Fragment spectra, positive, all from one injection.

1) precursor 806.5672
strong (>30%): 806.5670 [C44H82NNaO8P+ precursor]
medium (5-30%): 86.0962 [C5H12N+] 146.9811 [C2H5NaO4P+] 623.5004 747.4945 [C41H73NaO8P+ loss of C3H9N]
weak (<5%): 81.0704 85.1000 95.0862 [C7H11+] 323.2962 601.5128 602.5218 624.5035 626.5173 748.4954 749.4964
What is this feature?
Tentative composition C44H82NNaO8P+. Likely class: Glycerophospholipids. Estimated probability 0.74. RT 21.3 min.

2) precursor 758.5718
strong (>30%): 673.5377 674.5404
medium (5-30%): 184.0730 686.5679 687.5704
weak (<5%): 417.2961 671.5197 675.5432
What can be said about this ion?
Composition C42H81NO8P+; not identified further. RT 21.3 min.

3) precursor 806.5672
strong (>30%): 67.0537 [C5H7+] 86.0963 [C5H12N+] 146.9812 [C2H5NaO4P+]
medium (5-30%): 55.0543 [C4H7+] 57.0703 [C4H9+] 69.0697 [C5H9+] 81.0702 [C6H9+] 83.0857 [C6H11+] 91.0549 [C7H7+] 93.0691 [C7H9+] 95.0849 [C7H11+] 97.1004 [C7H13+] 109.1006 [C8H13+] 111.1157 121.1008 [C9H13+] 125.0955 [C8H13O+] 135.1163 [C10H15+] 161.1328 [C12H17+]
weak (<5%): 58.0729 73.0637 84.0894 89.0605 99.0824 123.1159 124.1201 133.0995 147.9839 319.2624 [C21H35O2+]
Best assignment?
Likely formula C44H82NO8P ([M+Na]+, ion C44H82NNaO8P+). Likely class: Glycerophospholipids. Estimated probability 0.76. RT 21.3 min.

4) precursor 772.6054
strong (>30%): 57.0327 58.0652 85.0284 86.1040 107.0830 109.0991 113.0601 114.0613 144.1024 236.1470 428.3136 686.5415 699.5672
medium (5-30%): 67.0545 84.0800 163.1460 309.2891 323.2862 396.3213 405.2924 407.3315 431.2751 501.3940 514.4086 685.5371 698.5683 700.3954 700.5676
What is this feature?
Fragments with one fitting formula: 144.1024 C7H14NO2+, 113.0601 C6H9O2+, 85.0284 C4H5O2+, 67.0545 C5H7+, 58.0652 C3H8N+. No formula scored well. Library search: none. RT 21.3 min.

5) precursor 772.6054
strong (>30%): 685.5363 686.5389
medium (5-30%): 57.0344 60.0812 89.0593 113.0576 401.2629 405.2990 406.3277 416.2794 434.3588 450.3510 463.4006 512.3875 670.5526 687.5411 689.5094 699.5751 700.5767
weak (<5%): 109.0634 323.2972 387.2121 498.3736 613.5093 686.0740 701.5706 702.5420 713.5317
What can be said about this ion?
Fragments with one fitting formula: 89.0593 C4H9O2+, 60.0812 C3H10N+. No formula scored well. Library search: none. RT 21.4 min.

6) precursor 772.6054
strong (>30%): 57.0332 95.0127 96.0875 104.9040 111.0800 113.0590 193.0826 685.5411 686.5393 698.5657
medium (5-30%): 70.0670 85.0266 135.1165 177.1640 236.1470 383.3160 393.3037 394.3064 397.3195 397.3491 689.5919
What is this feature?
Fragments with one fitting formula: 135.1165 C10H15+, 111.0800 C7H11O+, 95.0127 C5H3O2+, 57.0332 C3H5O+. No formula scored well. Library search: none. RT 21.4 min.

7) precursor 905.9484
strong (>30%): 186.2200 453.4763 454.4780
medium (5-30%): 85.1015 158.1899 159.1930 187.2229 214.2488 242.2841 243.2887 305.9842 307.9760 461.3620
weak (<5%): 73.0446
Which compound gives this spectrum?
Tentative composition C58H121N4O2+. RT 21.4 min.

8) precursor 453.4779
strong (>30%): 453.4780 [C29H61N2O+ precursor]
medium (5-30%): 57.0699 [C4H9+] 214.2501 242.2842 [C16H36N+]
weak (<5%): 55.0543 [C4H7+] 85.1007 [C6H13+] 158.1918 186.0109 186.2198 186.8318 187.2223 243.2862 271.7605 317.2153
Identity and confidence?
Likely formula C29H60N2O ([M+H]+, ion C29H61N2O+). This scan alone may not settle the call. Estimated probability 0.90. RT 21.5 min.
Possible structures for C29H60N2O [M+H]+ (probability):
- 1-dodecyl-3-hexadecylurea, CCCCCCCCCCCCCCCCNC(=O)NCCCCCCCCCCCC: 0.39
- not listed: 0.61

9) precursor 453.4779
strong (>30%): 57.0703 [C4H9+] 71.0855 [C5H11+]
medium (5-30%): 58.0723 85.1023 186.2201 215.2649
weak (<5%): 57.0335 85.1187 184.0798
What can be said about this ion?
Tentatively 1-dodecyl-3-hexadecylurea, CCCCCCCCCCCCCCCCNC(=O)NCCCCCCCCCCCC or a related isomer (C29H60N2O, [M+H]+). Likely class: Organic carbonic acids and derivatives. This scan alone may not settle the call. Estimated probability 0.69. RT 21.5 min.
Possible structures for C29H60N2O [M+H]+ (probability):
- 1-dodecyl-3-hexadecylurea, CCCCCCCCCCCCCCCCNC(=O)NCCCCCCCCCCCC: 0.69
- not listed: 0.31

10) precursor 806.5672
strong (>30%): 806.5653 [C44H82NNaO8P+ precursor]
medium (5-30%): 623.4993 624.4966 747.4881 748.4893
weak (<5%): 81.0709 [C6H9+] 86.0959 [C5H12N+] 601.5259 605.5325 625.5062 636.5129 738.6255 747.7199 747.8340 754.6145
Which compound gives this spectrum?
Tentative composition C44H82NNaO8P+. Likely class: Glycerophospholipids. Estimated probability 0.81. RT 21.6 min.

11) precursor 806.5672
strong (>30%): 86.0962 [C5H12N+] 146.9812 [C2H5NaO4P+] 623.4998 624.5036
medium (5-30%): 69.0703 [C5H9+] 81.0687 110.1029 147.9839 163.0122 [C3H9NaO4P+] 175.1484 [C13H19+] 466.2413 601.5186 602.5234 625.5153 747.4954 [C41H73NaO8P+ loss of C3H9N] 806.5636 [C44H82NNaO8P+ precursor]
weak (<5%): 88.1027 95.0848 109.0993 136.1197 263.2355 264.2401 267.2314 [C17H31O2+] 311.2953 524.3094 [C26H48NNaO6P+] 604.5295 605.5336 625.5524
What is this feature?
Tentative composition C44H82NNaO8P+. Estimated probability 0.63. RT 21.6 min.

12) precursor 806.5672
strong (>30%): 86.0965 [C5H12N+] 146.9812 [C2H5NaO4P+]
medium (5-30%): 55.0541 [C4H7+] 56.0567 67.0541 [C5H7+] 69.0691 [C5H9+] 71.0725 80.9721 81.0698 [C6H9+] 83.0473 [C3H8NaO+] 87.0987 91.0541 [C7H7+] 93.0689 [C7H9+] 95.0847 [C7H11+] 97.1000 98.1030 109.1012 [C8H13+] 123.1155 125.0010 135.1158 163.0164 [C5H8O4P+]
weak (<5%): 68.0571 92.0579 133.1025 137.1313 247.2384 467.2564 [C25H40O6P+] 602.5250
What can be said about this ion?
Likely formula C44H82NO8P ([M+Na]+, ion C44H82NNaO8P+). Likely class: Glycerophospholipids. Estimated probability 0.74. RT 21.6 min.

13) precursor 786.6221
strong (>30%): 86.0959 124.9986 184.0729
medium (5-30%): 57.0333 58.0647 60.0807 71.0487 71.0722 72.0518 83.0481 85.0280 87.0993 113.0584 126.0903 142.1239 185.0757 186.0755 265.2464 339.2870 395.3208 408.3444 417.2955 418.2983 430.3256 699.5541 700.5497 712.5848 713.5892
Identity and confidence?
Fragments with one fitting formula: 86.0959 C5H12N+, 85.0280 C4H5O2+, 71.0487 C4H7O+, 60.0807 C3H10N+, 58.0647 C3H8N+, 57.0333 C3H5O+. No formula scored well. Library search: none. RT 21.6 min.

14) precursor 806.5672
strong (>30%): 86.0967 [C5H12N+] 146.9810 [C2H5NaO4P+] 623.5017
medium (5-30%): 55.0543 [C4H7+] 601.5179 602.5184 624.5024
weak (<5%): 67.0550 71.0736 85.1001 465.2321 524.3025 603.5214 747.4949 806.5581 [C44H82NNaO8P+ precursor]
Identity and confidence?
Likely formula C44H82NO8P ([M+Na]+, ion C44H82NNaO8P+). Likely class: Glycerophospholipids. Estimated probability 0.80. RT 21.6 min.

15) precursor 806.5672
strong (>30%): 67.0544 [C5H7+] 86.0958 [C5H12N+] 146.9817 [C2H5NaO4P+]
medium (5-30%): 57.0709 [C4H9+] 69.0695 [C5H9+] 71.0852 [C5H11+] 72.0767 77.0362 81.0698 [C6H9+] 87.0939 93.0690 [C7H9+] 95.0842 97.1003 [C7H13+] 99.0790 111.0794 111.1153 121.0997 124.1203 137.1314 166.0620 167.1415 [C9H20NaO+] 326.2146 601.5109
weak (<5%): 82.0720 109.0987 123.1178 133.0823 147.9857
Annotation?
Likely formula C44H82NO8P ([M+Na]+, ion C44H82NNaO8P+). Likely class: Glycerophospholipids. Estimated probability 0.74. RT 21.6 min.

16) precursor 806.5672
strong (>30%): 806.5660 [C44H82NNaO8P+ precursor]
medium (5-30%): 86.0964 [C5H12N+] 146.9820 [C2H5NaO4P+] 747.4924 [C41H73NaO8P+ loss of C3H9N]
weak (<5%): 83.0836 93.0690 [C7H9+] 95.0851 [C7H11+] 137.1311 312.3020 525.3052 526.3261 [C26H50NNaO6P+] 601.5123 623.5032 624.5112 748.4960 749.4982 750.5060 [C40H74NNaO8P+ loss of C4H8] 779.6121
Annotation?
Tentative composition C44H82NNaO8P+. Likely class: Glycerophospholipids. Estimated probability 0.74. RT 21.8 min.

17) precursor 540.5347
strong (>30%): 55.0166 55.0542 [C4H7+] 56.0499 [C3H6N+] 57.0702 [C4H9+] 60.0435 [C2H6NO+] 67.0547 [C5H7+] 96.0861 109.1016 [C8H13+]
medium (5-30%): 81.0708 [C6H9+] 83.0848 [C6H11+] 95.0865 [C7H11+] 97.0998 238.2504 254.2859 256.2628 [C16H34NO+] 284.2975
Which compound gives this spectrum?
Tentative composition C34H70NO3+. Estimated probability 0.64. RT 21.9 min.

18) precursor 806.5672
strong (>30%): 806.5673 [C44H82NNaO8P+ precursor]
medium (5-30%): 86.0963 [C5H12N+] 146.9818 [C2H5NaO4P+] 623.4988 747.4948 [C41H73NaO8P+ loss of C3H9N] 748.4965
weak (<5%): 55.0513 135.1167 [C10H15+] 465.2361 [C23H39NaO6P+] 601.5193 [C39H69O4+] 601.6946 624.5023 749.5004 749.6215
What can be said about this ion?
Tentative composition C44H82NNaO8P+. Likely class: Glycerophospholipids. Estimated probability 0.74. RT 22.1 min.

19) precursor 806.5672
strong (>30%): 69.0700 [C5H9+] 86.0965 [C5H12N+] 95.0854 [C7H11+] 146.9811 [C2H5NaO4P+]
medium (5-30%): 55.0540 [C4H7+] 57.0339 [C3H5O+] 57.0700 [C4H9+] 67.0545 [C5H7+] 72.0803 [C4H10N+] 79.0530 81.0693 [C6H9+] 83.0856 [C6H11+] 84.0876 87.1003 93.0702 [C7H9+] 97.0651 [C6H9O+] 97.1002 [C7H13+] 107.0843 109.0995 110.1034 111.1177 [C8H15+] 121.1008 [C9H13+] 123.1161 [C9H15+] 133.1005 [C10H13+] 147.9843 163.0143 181.0234 [C3H11NaO5P+] 236.1476
Identity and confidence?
Likely formula C44H82NO8P ([M+Na]+, ion C44H82NNaO8P+). Likely class: Glycerophospholipids. Estimated probability 0.75. RT 22.1 min.

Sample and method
Species: Tolypocladium inflatum
MS platform: 6545 Q-TOF LC/MS
Preparation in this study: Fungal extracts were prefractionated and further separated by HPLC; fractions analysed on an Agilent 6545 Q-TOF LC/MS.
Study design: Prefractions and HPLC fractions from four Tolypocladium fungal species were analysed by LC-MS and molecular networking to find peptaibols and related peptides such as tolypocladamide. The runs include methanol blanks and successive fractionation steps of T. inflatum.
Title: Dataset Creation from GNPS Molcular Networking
